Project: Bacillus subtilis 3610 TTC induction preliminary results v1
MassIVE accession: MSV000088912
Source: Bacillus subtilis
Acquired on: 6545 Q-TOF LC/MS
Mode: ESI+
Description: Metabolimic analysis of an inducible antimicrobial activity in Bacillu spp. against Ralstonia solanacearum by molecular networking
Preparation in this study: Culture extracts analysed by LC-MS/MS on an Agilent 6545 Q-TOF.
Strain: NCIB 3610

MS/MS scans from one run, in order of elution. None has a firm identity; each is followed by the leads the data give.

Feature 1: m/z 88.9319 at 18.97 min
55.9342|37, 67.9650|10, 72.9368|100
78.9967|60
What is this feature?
Likely inorganic or metal-containing ion. A better scan would help confirm this.

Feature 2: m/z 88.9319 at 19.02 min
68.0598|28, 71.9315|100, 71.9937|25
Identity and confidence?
Likely inorganic or metal-containing ion. A better scan would help confirm this.

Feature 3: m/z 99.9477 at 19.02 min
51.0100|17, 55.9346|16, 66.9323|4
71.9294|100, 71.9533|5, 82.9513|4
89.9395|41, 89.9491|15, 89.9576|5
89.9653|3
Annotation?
Likely inorganic or metal-containing ion.

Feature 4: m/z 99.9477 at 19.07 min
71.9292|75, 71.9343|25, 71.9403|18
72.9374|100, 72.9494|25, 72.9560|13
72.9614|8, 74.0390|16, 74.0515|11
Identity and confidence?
Likely inorganic or metal-containing ion. A better scan would help confirm this.

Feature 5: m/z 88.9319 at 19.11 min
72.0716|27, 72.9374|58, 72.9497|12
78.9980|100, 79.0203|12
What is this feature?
Likely inorganic or metal-containing ion. A better scan would help confirm this.

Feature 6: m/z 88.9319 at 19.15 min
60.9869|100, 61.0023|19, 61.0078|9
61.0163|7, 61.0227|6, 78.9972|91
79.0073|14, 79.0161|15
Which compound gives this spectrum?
Likely inorganic or metal-containing ion. A better scan would help confirm this.

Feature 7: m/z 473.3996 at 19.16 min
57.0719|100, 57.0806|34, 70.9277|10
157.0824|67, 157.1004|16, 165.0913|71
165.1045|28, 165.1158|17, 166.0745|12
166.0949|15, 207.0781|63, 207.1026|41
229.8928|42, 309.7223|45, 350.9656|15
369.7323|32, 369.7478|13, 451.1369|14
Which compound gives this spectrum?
Composition C31H53O3+; not identified further. Some main peaks are unassigned, so the spectrum may be mixed.

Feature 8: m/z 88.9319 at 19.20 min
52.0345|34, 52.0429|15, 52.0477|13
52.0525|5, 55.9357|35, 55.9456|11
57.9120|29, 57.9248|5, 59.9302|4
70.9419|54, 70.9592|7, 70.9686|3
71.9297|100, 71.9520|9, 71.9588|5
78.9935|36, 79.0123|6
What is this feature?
Likely inorganic or metal-containing ion. A better scan would help confirm this.
